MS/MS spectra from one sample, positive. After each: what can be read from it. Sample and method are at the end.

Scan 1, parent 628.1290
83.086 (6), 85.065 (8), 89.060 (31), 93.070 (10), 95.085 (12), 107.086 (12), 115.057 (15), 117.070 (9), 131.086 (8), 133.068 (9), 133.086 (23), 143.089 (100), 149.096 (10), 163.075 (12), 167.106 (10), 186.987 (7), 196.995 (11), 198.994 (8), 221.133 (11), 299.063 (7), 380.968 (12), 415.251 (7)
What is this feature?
By mass alone: 149.096 C10H13O+, 133.086 C6H13O3+, 131.086 C10H11+, 117.070 C9H9+, 107.086 C8H11+, 95.085 C7H11+, 93.070 C7H9+, 89.060 C4H9O2+, 85.065 C5H9O+, 83.086 C6H11+. Eluted at 11.5 min.

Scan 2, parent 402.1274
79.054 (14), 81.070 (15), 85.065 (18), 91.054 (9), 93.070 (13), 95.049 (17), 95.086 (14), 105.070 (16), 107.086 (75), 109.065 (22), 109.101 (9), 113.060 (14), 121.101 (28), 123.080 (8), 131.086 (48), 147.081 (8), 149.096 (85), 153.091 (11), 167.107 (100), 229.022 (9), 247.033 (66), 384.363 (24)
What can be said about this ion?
Candidate ion formulas, none certain: C23H20N3O2S+ (92% of fragment height). By mass alone: 167.107 C10H15O2+, 153.091 C9H13O2+, 149.096 C10H13O+, 131.086 C10H11+, 123.080 C8H11O+, 121.101 C9H13+, 113.060 C6H9O2+, 109.101 C8H13+, 109.065 C7H9O+, 107.086 C8H11+, 105.070 C8H9+, 95.086 C7H11+, 95.049 C6H7O+, 93.070 C7H9+, 91.054 C7H7+, 85.065 C5H9O+, 81.070 C6H9+, 79.054 C6H7+. Eluted at 10.4 min.

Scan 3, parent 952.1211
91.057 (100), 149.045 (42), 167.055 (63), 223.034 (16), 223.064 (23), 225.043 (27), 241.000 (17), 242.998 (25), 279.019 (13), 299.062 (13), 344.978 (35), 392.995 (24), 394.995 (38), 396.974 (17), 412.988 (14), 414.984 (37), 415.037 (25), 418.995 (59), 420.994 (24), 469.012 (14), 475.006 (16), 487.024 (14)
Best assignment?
By mass alone: 149.045 C5H9O5+. Eluted at 12.0 min.

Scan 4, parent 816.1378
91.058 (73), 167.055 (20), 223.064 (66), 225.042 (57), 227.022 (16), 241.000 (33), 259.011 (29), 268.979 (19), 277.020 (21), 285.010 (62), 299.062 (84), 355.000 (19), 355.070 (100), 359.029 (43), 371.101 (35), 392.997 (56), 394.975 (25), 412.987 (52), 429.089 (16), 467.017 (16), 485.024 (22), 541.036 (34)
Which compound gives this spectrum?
No annotation. Eluted at 11.5 min.

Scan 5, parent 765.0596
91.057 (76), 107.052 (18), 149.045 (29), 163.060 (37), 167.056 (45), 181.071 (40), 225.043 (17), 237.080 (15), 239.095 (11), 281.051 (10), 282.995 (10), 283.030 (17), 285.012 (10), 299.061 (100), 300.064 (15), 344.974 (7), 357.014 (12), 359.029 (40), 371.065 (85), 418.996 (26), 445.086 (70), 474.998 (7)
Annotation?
By mass alone: 163.060 C6H11O5+, 149.045 C5H9O5+. Eluted at 12.8 min.

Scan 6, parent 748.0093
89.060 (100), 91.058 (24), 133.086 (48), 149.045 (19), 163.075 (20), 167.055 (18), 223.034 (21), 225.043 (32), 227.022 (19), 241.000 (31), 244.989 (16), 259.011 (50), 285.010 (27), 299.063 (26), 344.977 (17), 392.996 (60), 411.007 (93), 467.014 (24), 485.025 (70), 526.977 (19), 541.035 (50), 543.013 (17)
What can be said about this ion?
By mass alone: 133.086 C6H13O3+, 89.060 C4H9O2+. Eluted at 11.0 min.

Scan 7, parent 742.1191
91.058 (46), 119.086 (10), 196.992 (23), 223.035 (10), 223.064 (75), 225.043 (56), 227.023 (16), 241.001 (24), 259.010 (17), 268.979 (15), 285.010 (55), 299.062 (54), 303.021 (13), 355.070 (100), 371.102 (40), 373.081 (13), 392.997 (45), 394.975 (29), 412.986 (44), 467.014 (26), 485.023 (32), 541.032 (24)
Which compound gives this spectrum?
By mass alone: 119.086 C9H11+. Eluted at 11.2 min.

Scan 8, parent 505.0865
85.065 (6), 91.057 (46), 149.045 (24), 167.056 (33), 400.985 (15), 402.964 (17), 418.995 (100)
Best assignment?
By mass alone: 149.045 C5H9O5+, 85.065 C5H9O+. Eluted at 10.7 min.

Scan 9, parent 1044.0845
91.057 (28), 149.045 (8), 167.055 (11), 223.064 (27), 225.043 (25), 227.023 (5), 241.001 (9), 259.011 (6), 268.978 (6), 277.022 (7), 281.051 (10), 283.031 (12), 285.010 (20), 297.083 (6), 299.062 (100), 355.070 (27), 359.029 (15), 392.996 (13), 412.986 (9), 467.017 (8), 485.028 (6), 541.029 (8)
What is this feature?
Likely siloxane background ion. Eluted at 12.7 min.

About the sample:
Source given for the study: environmental samples
Acquired on: Q Exactive
Study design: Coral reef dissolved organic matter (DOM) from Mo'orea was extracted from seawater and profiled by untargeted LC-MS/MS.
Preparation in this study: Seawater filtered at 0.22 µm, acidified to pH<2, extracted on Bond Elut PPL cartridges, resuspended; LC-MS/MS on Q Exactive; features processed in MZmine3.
Setting: coral reef, Mo'orea
Method: Q Exactive LC-MS/MS, PPL extract
Material: seawater DOM (PPL extract)
Title: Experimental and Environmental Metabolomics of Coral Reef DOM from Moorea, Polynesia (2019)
